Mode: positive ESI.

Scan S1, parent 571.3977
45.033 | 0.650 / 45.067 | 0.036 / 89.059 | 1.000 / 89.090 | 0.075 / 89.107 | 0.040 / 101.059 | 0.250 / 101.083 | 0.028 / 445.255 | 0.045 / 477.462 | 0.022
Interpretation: By mass alone: 89.059 C4H9O2+, 45.033 C2H5O+. No formula scored well. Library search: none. RT = 8.1 min

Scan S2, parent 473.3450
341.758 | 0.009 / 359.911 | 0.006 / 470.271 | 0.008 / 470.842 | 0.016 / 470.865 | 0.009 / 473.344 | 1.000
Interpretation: Tentative composition C24H50NaO7+. A better scan would help confirm this. RT = 8.1 min

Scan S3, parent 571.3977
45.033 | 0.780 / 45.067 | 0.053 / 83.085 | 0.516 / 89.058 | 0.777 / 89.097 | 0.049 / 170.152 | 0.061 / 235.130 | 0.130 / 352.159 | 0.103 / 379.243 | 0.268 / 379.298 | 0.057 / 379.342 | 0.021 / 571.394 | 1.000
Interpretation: By mass alone: 89.058 C4H9O2+, 83.085 C6H11+, 45.033 C2H5O+. No formula scored well. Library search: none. RT = 8.2 min

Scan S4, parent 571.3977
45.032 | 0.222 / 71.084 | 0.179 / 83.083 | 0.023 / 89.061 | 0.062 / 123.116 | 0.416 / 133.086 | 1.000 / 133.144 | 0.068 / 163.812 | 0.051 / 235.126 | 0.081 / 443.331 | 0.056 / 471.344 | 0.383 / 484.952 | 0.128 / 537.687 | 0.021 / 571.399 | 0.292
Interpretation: By mass alone: 133.144 C5H17N4+, 123.116 C9H15+. No formula scored well. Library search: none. RT = 8.2 min

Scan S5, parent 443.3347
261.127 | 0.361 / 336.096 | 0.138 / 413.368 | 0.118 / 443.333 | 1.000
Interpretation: Tentative composition C23H48NaO6+. A better scan would help confirm this. RT = 8.2 min

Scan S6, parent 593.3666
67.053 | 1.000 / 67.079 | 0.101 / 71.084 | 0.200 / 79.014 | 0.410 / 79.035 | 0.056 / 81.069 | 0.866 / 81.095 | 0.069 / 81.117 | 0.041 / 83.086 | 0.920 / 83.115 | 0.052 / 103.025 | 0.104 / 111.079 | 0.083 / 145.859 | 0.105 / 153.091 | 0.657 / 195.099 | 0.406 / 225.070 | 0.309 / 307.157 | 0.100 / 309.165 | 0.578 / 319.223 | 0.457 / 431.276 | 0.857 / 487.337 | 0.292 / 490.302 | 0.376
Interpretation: Tentative composition C33H53O9+. The call may need more than this one scan. RT = 8.3 min.
Peak assignments: 67.053: C5H7+; 81.069: C6H9+; 83.086: C6H11+; 111.079: C7H11O+; 153.091: C9H13O2+; 309.165: C24H21+; 431.276: C26H39O5+ loss of C7H14O4; 487.337: C30H47O5+ loss of C3H6O4

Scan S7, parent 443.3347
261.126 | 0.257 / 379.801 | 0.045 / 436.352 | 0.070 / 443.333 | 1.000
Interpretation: Tentative composition C23H48NaO6+. A better scan would help confirm this. RT = 8.3 min

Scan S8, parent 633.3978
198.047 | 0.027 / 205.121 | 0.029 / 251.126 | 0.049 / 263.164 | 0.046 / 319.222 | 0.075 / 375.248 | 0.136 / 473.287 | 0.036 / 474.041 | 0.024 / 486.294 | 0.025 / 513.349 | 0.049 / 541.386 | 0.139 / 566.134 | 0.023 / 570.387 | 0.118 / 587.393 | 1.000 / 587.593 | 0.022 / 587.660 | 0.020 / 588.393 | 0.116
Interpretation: Tentative composition C36H57O9+. A better scan would help confirm this. RT = 8.3 min.
Peak assignments: 251.126: C14H19O4+; 263.164: C16H23O3+; 541.386: C34H53O5+ loss of C2H4O4; 570.387: C35H54O6+•; 587.393: C35H55O7+ loss of CH2O2

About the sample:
Sample origin: Thapsia garganica
Preparation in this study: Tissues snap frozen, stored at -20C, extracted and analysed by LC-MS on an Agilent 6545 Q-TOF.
Project: Thapsia Chemical Defense
Tags: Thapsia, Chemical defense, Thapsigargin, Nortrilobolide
